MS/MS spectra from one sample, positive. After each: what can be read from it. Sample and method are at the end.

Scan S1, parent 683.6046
{"mz": [115.022,143.017,161.028], "I": [36,100,8], "annotation": ["C5H7OS+","C6H7O2S+","C6H9O3S+"]}
Annotation: Tentative composition C42H83O4S+. (p = 0.76). Eluted at 27.2 min.

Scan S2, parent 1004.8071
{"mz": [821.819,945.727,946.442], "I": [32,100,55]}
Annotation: The ion is C58H112NNaO8P+. A better scan would help confirm this. Eluted at 27.2 min.

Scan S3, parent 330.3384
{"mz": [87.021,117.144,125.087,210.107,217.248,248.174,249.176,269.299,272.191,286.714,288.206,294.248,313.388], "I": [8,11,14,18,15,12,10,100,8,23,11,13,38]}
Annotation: Tentative composition C20H44NO2+. Some main peaks are unassigned, so the spectrum may be mixed. Eluted at 27.3 min.

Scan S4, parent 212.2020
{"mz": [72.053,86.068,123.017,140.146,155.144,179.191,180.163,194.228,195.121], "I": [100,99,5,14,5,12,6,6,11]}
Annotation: Tentative composition C13H26NO+. Some main peaks are unassigned, so the spectrum may be mixed. Eluted at 27.3 min.

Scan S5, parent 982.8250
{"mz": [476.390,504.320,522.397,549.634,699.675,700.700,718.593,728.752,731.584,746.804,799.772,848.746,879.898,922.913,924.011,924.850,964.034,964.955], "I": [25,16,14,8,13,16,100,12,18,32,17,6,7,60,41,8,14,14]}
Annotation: The ion is C58H113NO8P+. This ion alone may not settle the call. Eluted at 27.3 min.

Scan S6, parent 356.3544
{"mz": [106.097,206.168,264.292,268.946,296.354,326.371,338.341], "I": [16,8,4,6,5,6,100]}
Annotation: Tentative composition C22H46NO2+. Eluted at 27.3 min.

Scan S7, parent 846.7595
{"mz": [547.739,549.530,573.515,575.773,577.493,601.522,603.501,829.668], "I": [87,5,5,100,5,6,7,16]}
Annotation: Tentative composition C53H100NO6+. A better scan would help confirm this. Some main peaks are unassigned, so the spectrum may be mixed. Eluted at 27.3 min.

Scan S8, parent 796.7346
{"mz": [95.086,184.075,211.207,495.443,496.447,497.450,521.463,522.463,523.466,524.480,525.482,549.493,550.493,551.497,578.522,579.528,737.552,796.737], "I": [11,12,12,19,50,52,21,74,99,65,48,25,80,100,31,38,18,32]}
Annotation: Tentative composition C49H96NO6+. What was isolated is the M+2 isotope of that ion. Eluted at 27.3 min.

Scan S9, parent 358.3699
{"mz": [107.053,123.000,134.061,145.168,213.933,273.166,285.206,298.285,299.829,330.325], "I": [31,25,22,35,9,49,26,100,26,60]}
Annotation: Tentative composition C22H48NO2+. Eluted at 27.4 min.

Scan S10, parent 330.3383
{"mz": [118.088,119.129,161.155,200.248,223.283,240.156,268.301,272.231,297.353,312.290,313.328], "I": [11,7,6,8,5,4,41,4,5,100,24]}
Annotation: The ion is C20H44NO2+. Some main peaks are unassigned, so the spectrum may be mixed. Eluted at 27.4 min.

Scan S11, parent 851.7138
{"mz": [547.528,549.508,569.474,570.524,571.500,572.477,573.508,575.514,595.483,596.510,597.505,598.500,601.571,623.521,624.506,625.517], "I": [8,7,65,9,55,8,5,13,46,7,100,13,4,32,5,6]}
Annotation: The ion is C53H96NaO6+. A better scan would help confirm this. Eluted at 27.4 min.

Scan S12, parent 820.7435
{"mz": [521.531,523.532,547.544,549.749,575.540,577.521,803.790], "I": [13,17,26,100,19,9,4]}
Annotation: Tentative composition C51H98NO6+. Some main peaks are unassigned, so the spectrum may be mixed. Eluted at 27.4 min.

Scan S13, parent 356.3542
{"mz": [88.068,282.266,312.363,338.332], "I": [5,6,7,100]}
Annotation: The ion is C22H46NO2+. Some main peaks are unassigned, so the spectrum may be mixed. Eluted at 27.5 min.

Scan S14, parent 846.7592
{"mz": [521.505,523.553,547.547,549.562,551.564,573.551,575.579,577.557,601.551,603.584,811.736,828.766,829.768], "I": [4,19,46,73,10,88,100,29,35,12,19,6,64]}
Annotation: The ion is C53H100NO6+. Eluted at 27.5 min.

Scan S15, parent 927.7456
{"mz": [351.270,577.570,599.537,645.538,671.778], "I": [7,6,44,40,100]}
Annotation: The ion is C59H100NaO6+. A better scan would help confirm this. Eluted at 27.5 min.

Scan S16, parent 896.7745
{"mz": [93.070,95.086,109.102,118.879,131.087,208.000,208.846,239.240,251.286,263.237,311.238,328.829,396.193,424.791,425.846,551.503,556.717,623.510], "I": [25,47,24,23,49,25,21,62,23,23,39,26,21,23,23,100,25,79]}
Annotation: The ion is C57H102NO6+. Eluted at 27.5 min.

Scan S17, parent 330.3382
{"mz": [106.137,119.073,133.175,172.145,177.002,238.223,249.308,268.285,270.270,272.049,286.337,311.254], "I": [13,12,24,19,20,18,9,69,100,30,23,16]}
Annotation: Tentative composition C20H44NO2+. Some main peaks are unassigned, so the spectrum may be mixed. Eluted at 27.6 min.

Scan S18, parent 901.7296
{"mz": [95.086,109.102,239.238,351.231,551.507,573.489,617.457,623.507,645.489,673.522,901.731], "I": [1,1,2,7,12,8,2,10,22,1,100], "annotation": ["C7H11+","C8H13+","C16H31O+","C22H32NaO2+","C35H67O4+","C35H66NaO4+","C39H62NaO4+","C41H67O4+","C41H66NaO4+","C43H70NaO4+","C57H98NaO6+ (precursor)"]}
Annotation: Tentative composition C57H98NaO6+. Eluted at 27.6 min.

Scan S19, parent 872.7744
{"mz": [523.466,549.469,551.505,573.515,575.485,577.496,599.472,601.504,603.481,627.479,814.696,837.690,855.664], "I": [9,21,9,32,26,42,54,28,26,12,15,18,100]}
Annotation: Tentative composition C55H102NO6+. Some main peaks are unassigned, so the spectrum may be mixed. Eluted at 27.6 min.

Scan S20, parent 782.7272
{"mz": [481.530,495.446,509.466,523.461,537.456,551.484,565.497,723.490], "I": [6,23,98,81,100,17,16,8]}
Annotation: The ion is C48H96NO6+. Eluted at 27.6 min.

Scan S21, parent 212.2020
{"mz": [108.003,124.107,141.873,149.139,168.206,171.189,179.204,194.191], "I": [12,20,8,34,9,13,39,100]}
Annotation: Likely formula C13H25NO ([M+H]+, ion C13H26NO+). Some main peaks are unassigned, so the spectrum may be mixed. Eluted at 27.6 min.

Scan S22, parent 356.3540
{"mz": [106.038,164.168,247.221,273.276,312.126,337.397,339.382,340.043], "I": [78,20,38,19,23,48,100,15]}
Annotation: The ion is C22H46NO2+. Some main peaks are unassigned, so the spectrum may be mixed. Eluted at 27.6 min.

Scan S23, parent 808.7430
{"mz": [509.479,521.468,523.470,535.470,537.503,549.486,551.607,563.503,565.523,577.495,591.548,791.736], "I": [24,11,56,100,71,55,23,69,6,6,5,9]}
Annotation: The ion is C50H98NO6+. Eluted at 27.6 min.

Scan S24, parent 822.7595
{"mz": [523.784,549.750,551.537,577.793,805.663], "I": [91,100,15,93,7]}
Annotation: Tentative composition C51H100NO6+. A better scan would help confirm this. Some main peaks are unassigned, so the spectrum may be mixed. Eluted at 27.8 min.

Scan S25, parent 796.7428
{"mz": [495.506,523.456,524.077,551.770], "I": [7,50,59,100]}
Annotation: Tentative composition C49H98NO6+. Some main peaks are unassigned, so the spectrum may be mixed. Eluted at 27.8 min.

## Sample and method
Source: Homo sapiens
Mass spectrometer: LTQ Orbitrap Velos
Material: cells
Time: 48 h
Treatment: viral protein NSP4 plasmid
Strain: HEK293T
Title: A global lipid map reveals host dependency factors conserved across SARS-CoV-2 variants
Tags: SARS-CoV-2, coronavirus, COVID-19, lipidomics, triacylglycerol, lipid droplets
